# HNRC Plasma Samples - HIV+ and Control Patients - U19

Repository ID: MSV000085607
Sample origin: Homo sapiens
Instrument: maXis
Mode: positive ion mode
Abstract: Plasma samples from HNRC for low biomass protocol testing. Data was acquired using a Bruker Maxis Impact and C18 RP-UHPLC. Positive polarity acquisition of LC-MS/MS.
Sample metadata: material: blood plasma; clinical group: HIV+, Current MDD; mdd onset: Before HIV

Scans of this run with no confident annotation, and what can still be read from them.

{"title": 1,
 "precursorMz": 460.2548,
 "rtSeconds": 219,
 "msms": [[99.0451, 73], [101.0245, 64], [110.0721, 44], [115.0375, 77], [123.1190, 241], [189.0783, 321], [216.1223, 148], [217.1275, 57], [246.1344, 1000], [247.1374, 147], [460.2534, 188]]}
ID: Best ion formula, uncertain: C22H38NO9+. This scan alone may not settle the call. Estimated probability 0.85.
Peaks:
  99.0451 = C5H7O2+
  101.0245 = C4H5O3+
  189.0783 = C11H11NO2+•
  246.1344 = C11H20NO5+
  460.2534 = precursor

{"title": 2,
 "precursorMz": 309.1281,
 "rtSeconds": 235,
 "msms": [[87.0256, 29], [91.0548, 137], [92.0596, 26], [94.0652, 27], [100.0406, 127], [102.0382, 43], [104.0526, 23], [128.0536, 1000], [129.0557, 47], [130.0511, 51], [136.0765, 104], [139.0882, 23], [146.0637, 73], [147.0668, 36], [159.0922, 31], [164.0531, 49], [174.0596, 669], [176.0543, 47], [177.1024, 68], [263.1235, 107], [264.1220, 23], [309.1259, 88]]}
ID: Likely benzylpenilloic acid, CC1(C)SC(CNC(=O)Cc2ccccc2)NC1C(=O)O (C15H20N2O3S, [M+H]+). Likely class: Carboxylic acids and derivatives. Estimated probability 0.78.
Candidates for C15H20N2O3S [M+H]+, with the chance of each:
  benzylpenilloic acid, CC1(C)SC(CNC(=O)Cc2ccccc2)NC1C(=O)O: 78%
  none of these: 22%
Peaks:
  91.0548 = C7H7+ benzyl/tropylium
  100.0406 = C4H6NO2+
  102.0382 = C4H8NS+
  128.0536 = C6H10NS+
  130.0511 = C5H8NO3+
  136.0765 = C8H10NO+ (*NC(=O)Cc1ccccc1)
  146.0637 = C6H12NOS+
  164.0531 = C9H10NS+
  174.0596 = C7H12NO2S+ (*CC1NC(C(=O)O)C(C)(C)S1)
  176.0543 = C10H10NS+
  177.1024 = C10H13N2O+
  263.1235 = C14H19N2OS+ loss of CH2O2
  309.1259 = precursor

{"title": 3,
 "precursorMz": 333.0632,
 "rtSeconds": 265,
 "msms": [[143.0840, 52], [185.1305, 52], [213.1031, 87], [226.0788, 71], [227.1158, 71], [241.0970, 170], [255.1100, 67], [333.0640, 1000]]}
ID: The ion is C12H14N4NaO4S+. This ion alone may not settle the call.

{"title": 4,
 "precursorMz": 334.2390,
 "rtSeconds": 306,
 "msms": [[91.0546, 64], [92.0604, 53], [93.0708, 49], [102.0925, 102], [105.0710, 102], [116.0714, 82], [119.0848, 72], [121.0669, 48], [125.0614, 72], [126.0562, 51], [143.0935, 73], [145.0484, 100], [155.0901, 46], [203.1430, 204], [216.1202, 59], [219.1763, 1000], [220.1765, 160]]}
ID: Fragments with one fitting formula: 126.0562 C6H8NO2+, 116.0714 C5H10NO2+, 105.0710 C8H9+, 91.0546 C7H7+.

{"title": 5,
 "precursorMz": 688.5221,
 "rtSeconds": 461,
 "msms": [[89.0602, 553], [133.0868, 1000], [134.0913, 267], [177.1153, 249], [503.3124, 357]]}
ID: Best ion formula, uncertain: C34H74NO12+. Estimated probability 0.82.
Peaks:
  89.0602 = C4H9O2+
  133.0868 = C6H13O3+
  177.1153 = C11H15NO+•
